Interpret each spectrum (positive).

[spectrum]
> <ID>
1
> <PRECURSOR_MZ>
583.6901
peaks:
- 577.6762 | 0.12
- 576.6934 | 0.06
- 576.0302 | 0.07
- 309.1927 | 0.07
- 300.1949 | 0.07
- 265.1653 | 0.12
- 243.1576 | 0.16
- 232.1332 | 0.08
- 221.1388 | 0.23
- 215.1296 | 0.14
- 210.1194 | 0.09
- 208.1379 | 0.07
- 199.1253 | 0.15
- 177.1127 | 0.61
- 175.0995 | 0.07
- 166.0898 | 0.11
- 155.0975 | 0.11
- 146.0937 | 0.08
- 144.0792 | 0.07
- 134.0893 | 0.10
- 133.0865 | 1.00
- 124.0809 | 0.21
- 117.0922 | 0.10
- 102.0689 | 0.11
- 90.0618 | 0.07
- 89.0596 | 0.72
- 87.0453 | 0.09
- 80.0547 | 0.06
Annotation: Small ions: 89.0596 C4H9O2+. Possible markers: 89.0596 (polyethylene glycol unit). It comes off at 3.9 min.

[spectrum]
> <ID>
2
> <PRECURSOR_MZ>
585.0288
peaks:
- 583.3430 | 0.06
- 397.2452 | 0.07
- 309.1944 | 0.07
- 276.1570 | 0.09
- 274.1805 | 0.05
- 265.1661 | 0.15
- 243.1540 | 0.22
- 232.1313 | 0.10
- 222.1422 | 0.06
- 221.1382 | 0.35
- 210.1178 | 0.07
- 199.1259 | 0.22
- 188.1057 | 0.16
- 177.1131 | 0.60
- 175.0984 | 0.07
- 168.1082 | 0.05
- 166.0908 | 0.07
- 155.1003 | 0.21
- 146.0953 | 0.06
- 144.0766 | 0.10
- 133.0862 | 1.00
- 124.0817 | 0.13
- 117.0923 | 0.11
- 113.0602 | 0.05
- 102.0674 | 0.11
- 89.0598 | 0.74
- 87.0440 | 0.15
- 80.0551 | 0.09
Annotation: Small ions: 146.0953 C10H12N+, 89.0598 C4H9O2+, 87.0440 C4H7O2+. Possible markers: 89.0598 (polyethylene glycol unit). It comes off at 3.9 min.

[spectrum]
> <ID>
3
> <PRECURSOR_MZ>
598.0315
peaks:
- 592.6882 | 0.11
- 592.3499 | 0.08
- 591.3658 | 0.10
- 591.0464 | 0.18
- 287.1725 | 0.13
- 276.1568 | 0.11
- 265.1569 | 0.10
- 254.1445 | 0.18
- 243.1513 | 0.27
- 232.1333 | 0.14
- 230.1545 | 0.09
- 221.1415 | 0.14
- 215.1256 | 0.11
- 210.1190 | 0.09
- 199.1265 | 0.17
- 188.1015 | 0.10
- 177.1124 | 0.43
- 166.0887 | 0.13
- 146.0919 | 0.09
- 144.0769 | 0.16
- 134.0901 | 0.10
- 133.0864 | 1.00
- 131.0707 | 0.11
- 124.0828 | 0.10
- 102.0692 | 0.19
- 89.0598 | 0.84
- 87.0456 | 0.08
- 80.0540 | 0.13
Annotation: Small ions: 146.0919 C5H12N3O2+, 131.0707 C6H11O3+, 89.0598 C4H9O2+. Possible markers: 89.0598 (polyethylene glycol unit). It comes off at 3.9 min.

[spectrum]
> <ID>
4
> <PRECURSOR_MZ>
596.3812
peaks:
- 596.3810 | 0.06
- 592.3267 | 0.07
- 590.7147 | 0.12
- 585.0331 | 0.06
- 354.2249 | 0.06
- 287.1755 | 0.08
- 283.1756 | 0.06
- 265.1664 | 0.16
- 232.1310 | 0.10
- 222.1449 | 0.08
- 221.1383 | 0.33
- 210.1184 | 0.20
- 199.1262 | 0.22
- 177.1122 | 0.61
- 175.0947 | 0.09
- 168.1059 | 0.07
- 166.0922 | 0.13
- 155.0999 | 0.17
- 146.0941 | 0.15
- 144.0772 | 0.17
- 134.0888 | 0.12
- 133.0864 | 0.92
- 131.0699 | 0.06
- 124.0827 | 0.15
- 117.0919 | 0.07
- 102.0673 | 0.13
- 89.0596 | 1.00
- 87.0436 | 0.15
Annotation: Tentative composition C32H54NO9+. Another ion of the same compound would help confirm this. Confidence 0.60. It comes off at 3.9 min.
Fragment ions: 87.0436 = C4H7O2+ | 131.0699 = C6H11O3+ | 265.1664 = C15H23NO3+• | 283.1756 = C12H27O7+ | 596.3810 = precursor

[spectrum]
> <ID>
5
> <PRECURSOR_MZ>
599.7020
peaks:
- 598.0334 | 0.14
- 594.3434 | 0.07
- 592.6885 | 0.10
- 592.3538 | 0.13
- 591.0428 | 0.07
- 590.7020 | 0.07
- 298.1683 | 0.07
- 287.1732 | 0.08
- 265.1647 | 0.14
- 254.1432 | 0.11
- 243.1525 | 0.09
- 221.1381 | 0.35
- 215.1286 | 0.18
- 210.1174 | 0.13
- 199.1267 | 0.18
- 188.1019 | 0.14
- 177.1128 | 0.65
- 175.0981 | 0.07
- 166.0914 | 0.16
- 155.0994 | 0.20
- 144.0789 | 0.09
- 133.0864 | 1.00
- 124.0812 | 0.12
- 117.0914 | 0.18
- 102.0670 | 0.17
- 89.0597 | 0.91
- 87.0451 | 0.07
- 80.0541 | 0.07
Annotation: Small ions: 117.0914 C6H13O2+, 89.0597 C4H9O2+. Possible markers: 89.0597 (polyethylene glycol unit). It comes off at 3.9 min.

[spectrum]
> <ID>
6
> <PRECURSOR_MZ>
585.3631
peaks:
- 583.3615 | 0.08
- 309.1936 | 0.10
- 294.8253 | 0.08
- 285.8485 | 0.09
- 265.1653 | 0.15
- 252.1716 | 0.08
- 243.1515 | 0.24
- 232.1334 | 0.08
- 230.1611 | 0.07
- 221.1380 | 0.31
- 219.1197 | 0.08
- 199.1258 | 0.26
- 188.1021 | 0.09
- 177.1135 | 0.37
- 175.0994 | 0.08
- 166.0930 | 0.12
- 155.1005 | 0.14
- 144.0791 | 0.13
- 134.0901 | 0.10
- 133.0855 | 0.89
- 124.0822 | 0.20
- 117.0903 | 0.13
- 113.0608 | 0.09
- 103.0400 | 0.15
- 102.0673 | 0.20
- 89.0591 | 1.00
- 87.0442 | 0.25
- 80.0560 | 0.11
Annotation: Small ions: 89.0591 C4H9O2+, 87.0442 C4H7O2+. Possible markers: 89.0591 (polyethylene glycol unit). It comes off at 3.9 min.

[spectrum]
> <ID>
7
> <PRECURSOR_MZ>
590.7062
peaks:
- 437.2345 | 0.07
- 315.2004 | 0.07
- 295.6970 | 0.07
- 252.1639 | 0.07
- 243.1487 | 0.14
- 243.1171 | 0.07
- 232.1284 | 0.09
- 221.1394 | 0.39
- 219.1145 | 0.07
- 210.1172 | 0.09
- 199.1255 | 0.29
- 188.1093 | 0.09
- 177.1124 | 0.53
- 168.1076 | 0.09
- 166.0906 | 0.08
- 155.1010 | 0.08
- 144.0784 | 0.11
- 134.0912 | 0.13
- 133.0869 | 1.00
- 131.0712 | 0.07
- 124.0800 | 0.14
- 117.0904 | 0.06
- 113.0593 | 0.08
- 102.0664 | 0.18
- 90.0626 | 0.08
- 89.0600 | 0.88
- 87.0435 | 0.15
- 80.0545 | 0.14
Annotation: Small ions: 89.0600 C4H9O2+, 87.0435 C4H7O2+. Possible markers: 89.0600 (polyethylene glycol unit). It comes off at 3.9 min.

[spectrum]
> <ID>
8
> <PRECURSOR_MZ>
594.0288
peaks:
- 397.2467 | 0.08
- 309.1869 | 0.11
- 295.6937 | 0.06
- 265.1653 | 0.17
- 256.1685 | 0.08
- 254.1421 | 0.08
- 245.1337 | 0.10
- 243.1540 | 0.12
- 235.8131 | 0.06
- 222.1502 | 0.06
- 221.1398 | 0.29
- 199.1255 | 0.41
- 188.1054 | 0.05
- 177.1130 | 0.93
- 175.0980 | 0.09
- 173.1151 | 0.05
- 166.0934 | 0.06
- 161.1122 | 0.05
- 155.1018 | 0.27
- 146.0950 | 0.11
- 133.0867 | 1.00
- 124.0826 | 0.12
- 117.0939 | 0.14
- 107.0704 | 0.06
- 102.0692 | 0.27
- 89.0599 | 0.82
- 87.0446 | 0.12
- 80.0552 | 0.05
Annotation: Tentative composition C25H20BrF3N3O4S+. Another ion of the same compound would help confirm this. It comes off at 3.9 min.

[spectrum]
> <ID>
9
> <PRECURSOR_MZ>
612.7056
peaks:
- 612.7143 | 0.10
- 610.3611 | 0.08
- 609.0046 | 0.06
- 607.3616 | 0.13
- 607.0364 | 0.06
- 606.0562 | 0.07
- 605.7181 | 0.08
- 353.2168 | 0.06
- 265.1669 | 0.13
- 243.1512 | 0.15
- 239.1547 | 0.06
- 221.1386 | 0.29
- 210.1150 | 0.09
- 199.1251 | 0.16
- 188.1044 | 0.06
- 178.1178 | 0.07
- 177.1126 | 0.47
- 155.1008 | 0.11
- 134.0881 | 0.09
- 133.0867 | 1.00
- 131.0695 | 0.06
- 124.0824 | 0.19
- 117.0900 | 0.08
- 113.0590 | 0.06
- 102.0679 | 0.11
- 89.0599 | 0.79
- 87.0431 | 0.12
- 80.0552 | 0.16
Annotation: Small ions: 89.0599 C4H9O2+, 87.0431 C4H7O2+. Possible markers: 89.0599 (polyethylene glycol unit). It comes off at 3.9 min.

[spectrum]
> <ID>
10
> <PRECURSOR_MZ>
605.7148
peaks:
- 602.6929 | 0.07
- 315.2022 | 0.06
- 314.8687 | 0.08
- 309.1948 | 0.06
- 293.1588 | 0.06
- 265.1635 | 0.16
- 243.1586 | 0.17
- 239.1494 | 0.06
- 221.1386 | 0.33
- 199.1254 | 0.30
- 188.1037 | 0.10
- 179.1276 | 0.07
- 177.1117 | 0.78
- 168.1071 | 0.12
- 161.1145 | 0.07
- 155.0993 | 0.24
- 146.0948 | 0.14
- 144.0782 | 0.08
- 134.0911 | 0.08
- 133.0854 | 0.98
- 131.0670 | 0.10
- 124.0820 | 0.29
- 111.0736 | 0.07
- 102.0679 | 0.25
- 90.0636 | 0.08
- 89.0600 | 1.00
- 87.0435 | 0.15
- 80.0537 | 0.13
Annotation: Small ions: 89.0600 C4H9O2+, 87.0435 C4H7O2+. Possible markers: 89.0600 (polyethylene glycol unit). It comes off at 3.9 min.

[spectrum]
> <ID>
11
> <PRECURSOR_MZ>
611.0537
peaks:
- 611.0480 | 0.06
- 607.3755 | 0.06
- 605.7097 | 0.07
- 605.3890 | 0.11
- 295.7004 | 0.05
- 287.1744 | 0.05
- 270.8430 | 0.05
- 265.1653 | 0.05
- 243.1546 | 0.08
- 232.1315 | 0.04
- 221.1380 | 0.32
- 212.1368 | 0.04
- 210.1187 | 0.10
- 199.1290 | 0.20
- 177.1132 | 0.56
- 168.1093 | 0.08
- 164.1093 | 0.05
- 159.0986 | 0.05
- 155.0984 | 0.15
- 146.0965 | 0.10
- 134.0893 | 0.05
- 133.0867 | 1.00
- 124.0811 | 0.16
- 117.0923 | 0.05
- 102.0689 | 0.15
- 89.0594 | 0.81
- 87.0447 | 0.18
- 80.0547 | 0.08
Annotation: Tentative composition C25H23BrF3N4O4S+. A better scan would help confirm this. Confidence 0.79. It comes off at 3.9 min.
Fragment ions: 87.0447 = C4H7O2+ | 159.0986 = C9H13F2+ | 164.1093 = C7H18NOS+ | 287.1744 = C17H23N2O2+
Ranked candidates for C25H22BrF3N4O4S [M+H]+: Saprisartan, CCc1nc(C2CC2)c(C(N)=O)n1Cc1ccc2oc(-c3ccccc3NS(=O)(=O)C(F)(F)F)c(Br)c2c1, p=17% | other, p=83%

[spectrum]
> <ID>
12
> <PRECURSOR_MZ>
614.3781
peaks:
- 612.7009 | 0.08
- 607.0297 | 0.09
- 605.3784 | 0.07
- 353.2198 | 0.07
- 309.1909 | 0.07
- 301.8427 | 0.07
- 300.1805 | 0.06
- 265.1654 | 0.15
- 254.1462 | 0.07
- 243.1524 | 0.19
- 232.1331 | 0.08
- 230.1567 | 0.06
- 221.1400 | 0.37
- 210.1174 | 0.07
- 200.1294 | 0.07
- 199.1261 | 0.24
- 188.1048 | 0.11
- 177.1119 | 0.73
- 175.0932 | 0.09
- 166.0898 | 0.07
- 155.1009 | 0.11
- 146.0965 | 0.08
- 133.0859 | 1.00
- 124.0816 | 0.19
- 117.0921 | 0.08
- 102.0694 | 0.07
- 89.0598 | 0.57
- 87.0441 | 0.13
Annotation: Small ions: 146.0965 C10H12N+, 89.0598 C4H9O2+, 87.0441 C4H7O2+. Possible markers: 89.0598 (polyethylene glycol unit). It comes off at 3.9 min.

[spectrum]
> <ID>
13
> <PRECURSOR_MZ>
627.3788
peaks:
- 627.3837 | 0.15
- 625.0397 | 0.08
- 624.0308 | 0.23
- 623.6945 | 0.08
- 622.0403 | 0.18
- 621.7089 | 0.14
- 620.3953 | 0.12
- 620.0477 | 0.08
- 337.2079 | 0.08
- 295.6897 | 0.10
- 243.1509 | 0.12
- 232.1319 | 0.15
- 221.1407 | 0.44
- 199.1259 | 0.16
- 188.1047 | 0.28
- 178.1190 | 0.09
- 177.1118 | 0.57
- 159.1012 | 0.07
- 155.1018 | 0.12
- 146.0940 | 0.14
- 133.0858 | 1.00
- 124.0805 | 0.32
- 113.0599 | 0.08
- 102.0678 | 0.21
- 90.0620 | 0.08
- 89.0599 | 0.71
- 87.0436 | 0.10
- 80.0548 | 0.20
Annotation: Small ions: 113.0599 C6H9O2+, 89.0599 C4H9O2+, 87.0436 C4H7O2+. Possible markers: 89.0599 (polyethylene glycol unit). It comes off at 3.9 min.

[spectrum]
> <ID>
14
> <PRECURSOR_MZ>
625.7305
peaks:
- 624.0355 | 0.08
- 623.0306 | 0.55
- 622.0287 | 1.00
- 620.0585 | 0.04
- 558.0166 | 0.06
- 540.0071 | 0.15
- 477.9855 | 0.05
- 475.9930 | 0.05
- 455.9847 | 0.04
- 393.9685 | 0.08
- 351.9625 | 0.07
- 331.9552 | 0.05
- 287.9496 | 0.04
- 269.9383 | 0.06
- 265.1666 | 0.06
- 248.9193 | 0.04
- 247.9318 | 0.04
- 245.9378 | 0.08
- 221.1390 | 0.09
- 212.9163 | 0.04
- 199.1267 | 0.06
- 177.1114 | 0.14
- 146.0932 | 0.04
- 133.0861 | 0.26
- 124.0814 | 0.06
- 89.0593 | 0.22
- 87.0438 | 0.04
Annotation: Small ions: 89.0593 C4H9O2+. Possible markers: 89.0593 (polyethylene glycol unit). It comes off at 3.9 min.

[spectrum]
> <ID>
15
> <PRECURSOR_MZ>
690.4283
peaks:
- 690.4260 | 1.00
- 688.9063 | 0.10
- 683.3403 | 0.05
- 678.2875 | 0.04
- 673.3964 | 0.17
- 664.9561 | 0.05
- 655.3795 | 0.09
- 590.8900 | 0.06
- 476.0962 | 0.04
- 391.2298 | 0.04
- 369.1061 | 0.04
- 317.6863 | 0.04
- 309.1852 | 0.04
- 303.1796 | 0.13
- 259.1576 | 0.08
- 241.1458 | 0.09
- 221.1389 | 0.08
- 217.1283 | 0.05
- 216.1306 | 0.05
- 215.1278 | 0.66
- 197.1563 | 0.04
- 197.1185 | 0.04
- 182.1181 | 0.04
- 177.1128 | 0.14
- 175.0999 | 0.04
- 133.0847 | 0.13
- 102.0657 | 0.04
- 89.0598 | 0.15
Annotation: Likely formula C31H60O15 ([M+NH4]+, ion C31H64NO15+). A better scan would help confirm this. Confidence 0.76. It comes off at 3.9 min.
Fragment ions: 89.0598 = C4H9O2+ | 182.1181 = C10H16NO2+ | 215.1278 = C11H19O4+ | 221.1389 = C10H21O5+ | 241.1458 = C16H19NO+• | 259.1576 = C16H21NO2+• | 303.1796 = C15H27O6+ | 309.1852 = C21H25O2+ | 673.3964 = C31H61O15+ | 690.4260 = precursor
Ranked candidates for C31H60O15 [M+NH4]+: O=C(O)CCCCCCCC(=O)OCCOCCOCCOCCOCCOCCOCCOCCOCCOCCOCCO (in silico), p=14% | other, p=86%

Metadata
Sample origin: Homo sapiens
Mass spectrometer: maXis impact HD
Study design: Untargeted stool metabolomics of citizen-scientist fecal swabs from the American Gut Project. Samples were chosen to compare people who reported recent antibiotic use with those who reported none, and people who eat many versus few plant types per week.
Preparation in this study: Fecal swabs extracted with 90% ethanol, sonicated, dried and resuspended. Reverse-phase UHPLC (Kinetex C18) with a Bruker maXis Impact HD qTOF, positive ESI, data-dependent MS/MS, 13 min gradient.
Extract: 90% ethanol-water
Method: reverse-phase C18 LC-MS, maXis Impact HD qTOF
Material: stool (fecal swab)
Project: American Gut Phase 1 - Metabolomics
Keywords: human, stool, fecal, metabolome
MassIVE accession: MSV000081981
